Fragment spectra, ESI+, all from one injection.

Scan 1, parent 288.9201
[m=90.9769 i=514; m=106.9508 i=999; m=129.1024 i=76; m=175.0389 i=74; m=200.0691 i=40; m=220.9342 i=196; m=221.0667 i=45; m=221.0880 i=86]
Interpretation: Likely inorganic or metal-containing ion. RT = 0.6 min

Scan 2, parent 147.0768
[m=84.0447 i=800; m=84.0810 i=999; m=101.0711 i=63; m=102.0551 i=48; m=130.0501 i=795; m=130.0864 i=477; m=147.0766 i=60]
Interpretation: The ion is C5H11N2O3+. RT = 0.6 min

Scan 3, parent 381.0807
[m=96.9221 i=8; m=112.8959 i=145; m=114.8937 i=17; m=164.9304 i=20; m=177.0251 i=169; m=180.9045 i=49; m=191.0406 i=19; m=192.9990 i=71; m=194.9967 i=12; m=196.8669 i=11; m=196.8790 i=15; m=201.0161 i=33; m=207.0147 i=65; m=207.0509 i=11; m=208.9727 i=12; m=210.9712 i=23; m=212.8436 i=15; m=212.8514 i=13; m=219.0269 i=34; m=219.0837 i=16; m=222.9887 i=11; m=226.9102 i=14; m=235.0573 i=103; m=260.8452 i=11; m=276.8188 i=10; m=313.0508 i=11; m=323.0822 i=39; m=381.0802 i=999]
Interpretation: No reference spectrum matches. No formula scored well. Losses from the precursor: C6H10O5 to 219.0269, C6H12O6 to 201.0161. RT = 0.6 min

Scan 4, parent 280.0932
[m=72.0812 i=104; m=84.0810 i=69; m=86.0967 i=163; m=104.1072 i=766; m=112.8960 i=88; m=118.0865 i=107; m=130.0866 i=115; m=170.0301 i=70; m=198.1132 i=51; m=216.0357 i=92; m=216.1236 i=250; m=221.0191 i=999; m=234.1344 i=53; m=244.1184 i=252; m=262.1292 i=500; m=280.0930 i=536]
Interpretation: Assigned ions: 221.0191 C5H11NaO6P+, 104.1072 C5H14NO+. [M+Na]+ of C8H20NO6P; best candidate, uncertain: Glycero-3-phosphocholine, C[N+](C)(C)CCOP(=O)([O-])OCC(O)CO. RT = 0.6 min.
Candidates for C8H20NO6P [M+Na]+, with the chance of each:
  Glycero-3-phosphocholine, C[N+](C)(C)CCOP(=O)([O-])OCC(O)CO (65%)
  beta-glycerylphosphocholine, C[N+](C)(C)CCOP(=O)([O-])OC(CO)CO (8%)
  something else (27%)

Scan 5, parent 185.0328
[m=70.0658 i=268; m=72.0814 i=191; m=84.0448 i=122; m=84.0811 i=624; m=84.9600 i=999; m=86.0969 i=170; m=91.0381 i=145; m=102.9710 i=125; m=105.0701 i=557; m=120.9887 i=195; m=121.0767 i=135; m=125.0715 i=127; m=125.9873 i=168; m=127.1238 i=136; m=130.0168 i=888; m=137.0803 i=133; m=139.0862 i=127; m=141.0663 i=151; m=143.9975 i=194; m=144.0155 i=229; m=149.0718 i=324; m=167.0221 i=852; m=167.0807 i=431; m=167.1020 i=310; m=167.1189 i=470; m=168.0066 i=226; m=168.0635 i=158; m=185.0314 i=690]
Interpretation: The ion is C5H10KN2O3+. This ion alone may not settle the call. RT = 0.7 min

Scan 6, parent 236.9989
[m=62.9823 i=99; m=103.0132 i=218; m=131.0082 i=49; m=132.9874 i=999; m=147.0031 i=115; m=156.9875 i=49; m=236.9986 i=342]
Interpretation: Likely inorganic or metal-containing ion. A better scan would help confirm this. RT = 0.7 min

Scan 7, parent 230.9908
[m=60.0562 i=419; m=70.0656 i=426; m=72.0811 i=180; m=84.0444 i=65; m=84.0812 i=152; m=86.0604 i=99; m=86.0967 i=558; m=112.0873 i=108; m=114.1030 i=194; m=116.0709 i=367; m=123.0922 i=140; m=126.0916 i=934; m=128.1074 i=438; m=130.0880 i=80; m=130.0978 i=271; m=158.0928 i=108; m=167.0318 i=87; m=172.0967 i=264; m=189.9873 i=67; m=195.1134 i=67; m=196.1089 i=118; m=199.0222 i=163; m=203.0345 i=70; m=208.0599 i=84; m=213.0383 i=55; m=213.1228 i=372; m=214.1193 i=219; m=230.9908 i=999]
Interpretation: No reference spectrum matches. No formula scored well. RT = 0.7 min

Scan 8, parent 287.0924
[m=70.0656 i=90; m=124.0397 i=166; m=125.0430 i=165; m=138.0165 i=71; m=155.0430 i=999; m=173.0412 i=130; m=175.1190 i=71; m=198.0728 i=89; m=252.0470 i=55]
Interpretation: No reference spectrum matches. No formula scored well. Low-mass fragments fit 124.0397 C6H6NO2+, 70.0656 C4H8N+. RT = 0.7 min

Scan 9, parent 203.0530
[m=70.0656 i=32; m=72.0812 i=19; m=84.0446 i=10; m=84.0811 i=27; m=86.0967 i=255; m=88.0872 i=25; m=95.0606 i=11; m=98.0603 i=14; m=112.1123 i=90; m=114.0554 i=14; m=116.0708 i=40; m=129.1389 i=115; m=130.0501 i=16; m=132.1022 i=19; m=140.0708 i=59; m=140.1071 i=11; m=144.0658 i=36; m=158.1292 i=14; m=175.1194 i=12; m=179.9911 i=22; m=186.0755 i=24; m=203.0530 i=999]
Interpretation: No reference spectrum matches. No formula scored well. Low-mass fragments fit 130.0501 C5H8NO3+, 98.0603 C5H8NO+. RT = 0.7 min

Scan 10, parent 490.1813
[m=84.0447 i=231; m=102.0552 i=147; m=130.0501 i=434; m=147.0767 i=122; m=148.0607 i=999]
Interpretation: Reads as magnesium adduct ion (MgC17H30N4O11+). RT = 0.7 min

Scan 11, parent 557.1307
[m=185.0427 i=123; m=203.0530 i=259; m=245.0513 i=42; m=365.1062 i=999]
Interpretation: Ion formula probably C18H30NaO18+. RT = 0.7 min

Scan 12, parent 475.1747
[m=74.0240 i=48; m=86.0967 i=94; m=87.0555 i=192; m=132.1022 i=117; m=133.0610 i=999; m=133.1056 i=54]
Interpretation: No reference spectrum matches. Formula candidates: C20H31N2O9S+ 0.21. Low-mass fragments fit 132.1022 C6H14NO2+, 87.0555 C3H7N2O+, 86.0967 C5H12N+. RT = 0.7 min

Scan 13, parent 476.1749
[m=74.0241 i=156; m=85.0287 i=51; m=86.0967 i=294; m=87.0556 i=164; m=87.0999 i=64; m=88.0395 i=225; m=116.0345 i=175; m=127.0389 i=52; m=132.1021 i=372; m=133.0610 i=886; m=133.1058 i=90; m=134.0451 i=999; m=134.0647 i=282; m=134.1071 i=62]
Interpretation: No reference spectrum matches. No formula scored well. Low-mass fragments fit 132.1021 C6H14NO2+, 127.0389 C6H7O3+, 116.0345 C4H6NO3+, 88.0395 C3H6NO2+, 87.0556 C3H7N2O+, 86.0967 C5H12N+, 85.0287 C4H5O2+, 74.0241 C2H4NO2+. RT = 0.7 min

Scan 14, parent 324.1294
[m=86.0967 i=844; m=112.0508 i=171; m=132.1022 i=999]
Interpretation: Ion formula probably C12H22NO9+. This ion alone may not settle the call. RT = 0.7 min

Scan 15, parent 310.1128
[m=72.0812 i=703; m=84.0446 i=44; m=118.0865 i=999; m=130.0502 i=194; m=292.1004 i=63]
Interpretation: C11H20NO9+; most likely C11H19NO9 as [M+H]+. No structure assigned. RT = 0.7 min.
Candidates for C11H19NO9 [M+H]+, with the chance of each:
  CC(C)C(NC(=O)C(O)C(O)C(O)C(O)C(=O)O)C(=O)O (in silico) (16%)
  something else (84%)

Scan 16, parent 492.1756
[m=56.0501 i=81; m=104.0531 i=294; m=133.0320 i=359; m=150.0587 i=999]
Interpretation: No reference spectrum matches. Formula candidates: C17H34NO13S+ 0.15. Low-mass fragments fit 56.0501 C3H6N+. RT = 0.8 min

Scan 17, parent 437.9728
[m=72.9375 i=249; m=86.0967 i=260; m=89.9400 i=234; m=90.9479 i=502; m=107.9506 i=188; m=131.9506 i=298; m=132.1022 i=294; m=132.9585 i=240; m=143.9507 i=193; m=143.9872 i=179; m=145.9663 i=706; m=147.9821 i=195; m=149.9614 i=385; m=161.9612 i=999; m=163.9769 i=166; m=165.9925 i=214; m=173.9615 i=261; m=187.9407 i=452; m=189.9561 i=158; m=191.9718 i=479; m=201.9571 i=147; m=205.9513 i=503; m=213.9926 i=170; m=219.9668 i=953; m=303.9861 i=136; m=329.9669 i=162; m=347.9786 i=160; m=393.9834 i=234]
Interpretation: Likely inorganic or metal-containing ion. RT = 0.8 min

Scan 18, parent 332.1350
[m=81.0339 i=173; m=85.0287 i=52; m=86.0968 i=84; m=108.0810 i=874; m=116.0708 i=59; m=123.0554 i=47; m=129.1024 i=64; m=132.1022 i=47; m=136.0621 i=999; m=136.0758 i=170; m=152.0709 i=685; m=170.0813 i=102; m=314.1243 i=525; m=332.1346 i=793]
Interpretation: The ion is C14H22NO8+. RT = 0.8 min

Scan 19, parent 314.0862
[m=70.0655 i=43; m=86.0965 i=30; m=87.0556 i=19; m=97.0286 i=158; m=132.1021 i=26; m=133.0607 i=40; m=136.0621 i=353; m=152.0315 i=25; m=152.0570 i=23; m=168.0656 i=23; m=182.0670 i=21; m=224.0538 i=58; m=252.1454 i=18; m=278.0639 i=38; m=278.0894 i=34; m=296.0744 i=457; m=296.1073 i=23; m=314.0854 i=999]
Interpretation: [M+Na]+ of C11H17NO8; a weak lead is N-Fructosyl pyroglutamate, O=C(O)C1CCC(=O)N1CC1(O)OC(CO)C(O)C1O or something close to it. RT = 0.9 min.
Candidates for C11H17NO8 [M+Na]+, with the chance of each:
  N-Fructosyl pyroglutamate, O=C(O)C1CCC(=O)N1CC1(O)OC(CO)C(O)C1O (16%)
  O=C(O)C1CCC(=O)N1CC1(O)OCC(O)C(O)C1O (8%)
  O=C(CN1C(=O)CCC1C(=O)O)C(O)C(O)C(O)CO (5%)
  something else (71%)

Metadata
Instrument: Q Exactive
Sample: method: reverse phase C18, positive ESI, Q Exactive; material: Fries; extract: methanol-water 1:1
Title: Burger ingredients common human diet
Tags: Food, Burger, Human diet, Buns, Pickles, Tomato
